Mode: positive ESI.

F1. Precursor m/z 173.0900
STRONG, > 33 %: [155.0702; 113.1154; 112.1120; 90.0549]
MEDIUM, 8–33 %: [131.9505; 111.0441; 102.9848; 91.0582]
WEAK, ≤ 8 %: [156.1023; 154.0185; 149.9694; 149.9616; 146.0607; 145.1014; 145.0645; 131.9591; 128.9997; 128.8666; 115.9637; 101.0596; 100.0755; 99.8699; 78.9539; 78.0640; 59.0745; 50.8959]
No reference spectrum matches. Formula: undetermined. Low-mass fragments fit 90.0549 C3H8NO2+. Elutes at 9.6 min.

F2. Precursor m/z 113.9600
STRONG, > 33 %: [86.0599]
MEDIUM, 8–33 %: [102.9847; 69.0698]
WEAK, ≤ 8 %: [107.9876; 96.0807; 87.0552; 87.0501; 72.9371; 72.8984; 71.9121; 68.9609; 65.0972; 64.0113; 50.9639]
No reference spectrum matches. Formula: undetermined. Elutes at 9.7 min.

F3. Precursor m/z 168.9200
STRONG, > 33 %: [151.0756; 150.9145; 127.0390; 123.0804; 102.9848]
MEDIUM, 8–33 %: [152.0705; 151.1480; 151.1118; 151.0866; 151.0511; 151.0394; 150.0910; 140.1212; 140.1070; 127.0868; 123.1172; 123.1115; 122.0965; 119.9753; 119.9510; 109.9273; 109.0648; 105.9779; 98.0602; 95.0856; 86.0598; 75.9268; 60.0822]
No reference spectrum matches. Formula: undetermined. Elutes at 9.9 min.

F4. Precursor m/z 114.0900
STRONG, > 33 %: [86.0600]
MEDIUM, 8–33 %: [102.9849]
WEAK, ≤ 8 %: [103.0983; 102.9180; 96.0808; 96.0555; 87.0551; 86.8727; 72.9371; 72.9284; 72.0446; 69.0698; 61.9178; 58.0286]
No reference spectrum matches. Formula: undetermined. Low-mass fragments fit 96.0808 C6H10N+, 86.0600 C4H8NO+, 69.0698 C5H9+. Elutes at 10.1 min.

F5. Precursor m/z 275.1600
STRONG, > 33 %: [258.1336 [C12H20NO5+]]
MEDIUM, 8–33 %: [257.1495 [C12H21N2O4+]; 240.1230 [C12H18NO4+]; 230.1387 [C11H20NO4+]]
WEAK, ≤ 8 %: [258.1548; 239.1392; 212.1283; 211.1440; 148.0967; 131.1179; 112.0756; 102.9848]
C12H23N2O5+; most likely C12H22N2O5 as [M+H]+. No structure assigned. Elutes at 10.7 min.

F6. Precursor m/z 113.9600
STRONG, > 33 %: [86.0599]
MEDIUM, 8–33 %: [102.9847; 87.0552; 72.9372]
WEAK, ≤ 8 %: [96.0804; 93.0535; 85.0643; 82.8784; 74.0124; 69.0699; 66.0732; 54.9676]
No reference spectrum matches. Formula: undetermined. Elutes at 10.8 min.

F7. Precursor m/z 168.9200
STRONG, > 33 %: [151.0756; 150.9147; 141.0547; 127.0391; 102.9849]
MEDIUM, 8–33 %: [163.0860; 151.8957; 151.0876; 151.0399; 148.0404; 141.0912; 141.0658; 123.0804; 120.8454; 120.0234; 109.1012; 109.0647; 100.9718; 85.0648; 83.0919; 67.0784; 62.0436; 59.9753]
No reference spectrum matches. Formula: undetermined. Elutes at 11.0 min.

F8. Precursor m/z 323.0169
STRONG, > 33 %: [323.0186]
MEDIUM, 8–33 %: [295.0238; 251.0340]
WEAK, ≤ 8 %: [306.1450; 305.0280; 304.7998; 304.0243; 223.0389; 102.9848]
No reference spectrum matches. Formula candidates: C9H11N2O9S+ 0.09. Neutral losses: CO to 295.0238. Elutes at 11.1 min.

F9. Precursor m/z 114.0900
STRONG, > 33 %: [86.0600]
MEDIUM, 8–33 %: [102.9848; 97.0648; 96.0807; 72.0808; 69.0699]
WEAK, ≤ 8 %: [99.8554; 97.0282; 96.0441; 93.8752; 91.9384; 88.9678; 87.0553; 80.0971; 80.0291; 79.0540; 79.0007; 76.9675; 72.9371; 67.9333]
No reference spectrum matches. Formula: undetermined. Neutral losses: H2O to 96.0807, C2H4 to 86.0600, CH3NO to 69.0699. Low-mass fragments fit 96.0807 C6H10N+, 86.0600 C4H8NO+, 72.0808 C4H10N+, 69.0699 C5H9+. Elutes at 11.2 min.

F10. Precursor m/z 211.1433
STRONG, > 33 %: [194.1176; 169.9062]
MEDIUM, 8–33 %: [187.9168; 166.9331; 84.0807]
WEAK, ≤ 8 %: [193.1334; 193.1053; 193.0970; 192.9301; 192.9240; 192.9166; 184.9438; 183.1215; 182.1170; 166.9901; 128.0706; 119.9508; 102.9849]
Best ion formula, uncertain: C11H19N2O2+. Much of the strong signal is not assigned to this ion. Elutes at 11.4 min.

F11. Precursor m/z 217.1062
STRONG, > 33 %: [199.0965 [C10H15O4+]; 173.0808 [C8H13O4+]; 155.0703 [C8H11O3+]]
MEDIUM, 8–33 %: [200.1281; 200.0917]
WEAK, ≤ 8 %: [199.1435; 199.0168; 198.9927; 158.9738; 155.0029; 129.0546; 111.0804; 111.0440 [C6H7O2+]; 102.9848; 83.0854]
Best ion formula, uncertain: C10H17O5+. This spectrum alone may not be enough to confirm it. Elutes at 11.4 min.
Possible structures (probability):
bis(2-hydroxyethyl) hexanedioate, O=C(CCCCC(=O)OCCO)OCCO as [M+H-H2O]+ (9%)
Lactone G (AA-DEG), O=C1CCCCC(=O)OCCOCCO1 as [M+H]+ (9%)
6-[2-(2-hydroxyethoxy)ethoxy]-6-oxohexanoic acid, O=C(O)CCCCC(=O)OCCOCCO as [M+H-H2O]+ (6%)
something else (76%)

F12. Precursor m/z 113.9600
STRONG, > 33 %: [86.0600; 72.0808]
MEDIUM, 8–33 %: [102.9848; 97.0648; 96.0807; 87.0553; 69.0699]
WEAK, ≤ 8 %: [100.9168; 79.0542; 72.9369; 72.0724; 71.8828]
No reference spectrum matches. Formula: undetermined. Elutes at 11.4 min.

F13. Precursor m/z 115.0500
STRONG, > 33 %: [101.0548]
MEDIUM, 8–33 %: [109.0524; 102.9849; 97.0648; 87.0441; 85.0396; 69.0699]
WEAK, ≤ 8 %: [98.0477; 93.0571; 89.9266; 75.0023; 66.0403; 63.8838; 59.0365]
C4H7N2O2+; most likely C4H6N2O2 as [M+H]+. No structure assigned. Much of the strong signal is not assigned to this ion. Elutes at 11.5 min.

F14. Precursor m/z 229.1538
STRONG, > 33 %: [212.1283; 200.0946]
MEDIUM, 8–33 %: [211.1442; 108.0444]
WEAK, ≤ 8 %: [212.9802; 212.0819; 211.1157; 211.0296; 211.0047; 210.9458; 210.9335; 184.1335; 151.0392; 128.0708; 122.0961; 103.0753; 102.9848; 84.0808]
C11H21N2O3+; most likely C11H20N2O3 as [M+H]+. No structure assigned. Much of the strong signal is not assigned to this ion. Elutes at 11.6 min.

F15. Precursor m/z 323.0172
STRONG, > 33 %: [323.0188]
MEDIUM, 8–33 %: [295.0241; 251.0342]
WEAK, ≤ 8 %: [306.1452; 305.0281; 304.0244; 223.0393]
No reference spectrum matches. Formula candidates: C9H11N2O9S+ 0.11. Neutral losses: CO to 295.0241. Elutes at 11.6 min.

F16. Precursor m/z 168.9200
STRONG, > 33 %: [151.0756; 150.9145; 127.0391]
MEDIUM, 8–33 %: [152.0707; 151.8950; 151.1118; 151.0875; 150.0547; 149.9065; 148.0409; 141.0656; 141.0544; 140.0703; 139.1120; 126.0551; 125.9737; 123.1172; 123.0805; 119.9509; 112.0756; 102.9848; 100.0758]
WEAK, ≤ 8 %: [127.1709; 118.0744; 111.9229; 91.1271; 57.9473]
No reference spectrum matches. Formula: undetermined. Elutes at 11.6 min.

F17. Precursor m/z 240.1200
STRONG, > 33 %: [222.1123 [C12H16NO3+]]
MEDIUM, 8–33 %: [204.1019 [C12H14NO2+]; 194.1175 [C11H16NO2+]; 112.0756 [C6H10NO+]]
WEAK, ≤ 8 %: [222.1348; 212.1280 [C11H18NO3+]; 178.1226; 140.0706; 130.0862; 128.0706; 113.0596; 111.0440; 95.0491]
C12H18NO4+; most likely C12H17NO4 as [M+H]+. No structure assigned. Elutes at 11.9 min.

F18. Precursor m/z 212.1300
STRONG, > 33 %: [194.1176 [C11H16NO2+]; 85.0648 [C5H9O+]; 84.0807 [C5H10N+]]
MEDIUM, 8–33 %: [195.1209; 184.1333 [C10H18NO2+]; 152.1071 [C9H14NO+]; 128.0707 [C6H10NO2+]; 112.0757 [C6H10NO+]]
WEAK, ≤ 8 %: [212.1281 [C11H18NO3+ (precursor)]; 194.0807; 193.9300; 193.9068; 184.0870; 180.9095; 176.1070; 170.9142; 169.9061; 168.1384; 167.9868; 166.1225; 150.1279; 139.9919; 130.0863 [C6H12NO2+]; 113.0597; 102.9848; 100.0757]
C11H18NO3+; most likely C11H17NO3 as [M+H]+. No structure assigned. Elutes at 12.2 min.

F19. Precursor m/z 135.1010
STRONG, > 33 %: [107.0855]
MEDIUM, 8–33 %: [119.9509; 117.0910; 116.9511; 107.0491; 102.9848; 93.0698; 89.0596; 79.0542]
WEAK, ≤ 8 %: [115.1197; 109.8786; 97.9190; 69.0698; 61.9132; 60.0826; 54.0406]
Best ion formula, uncertain: C6H15O3+. This spectrum alone may not be enough to confirm it. Much of the strong signal is not assigned to this ion. Elutes at 12.2 min.

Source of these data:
Source given for the study: environmental samples
Acquired on: LTQ Orbitrap Velos Pro
Setting: Laurel stream
Treatment: DBNPA biocide
Microcosm type: abiotic
Material: stream water
Health: hydraulic fracturing impacted
Time: day 0
Study: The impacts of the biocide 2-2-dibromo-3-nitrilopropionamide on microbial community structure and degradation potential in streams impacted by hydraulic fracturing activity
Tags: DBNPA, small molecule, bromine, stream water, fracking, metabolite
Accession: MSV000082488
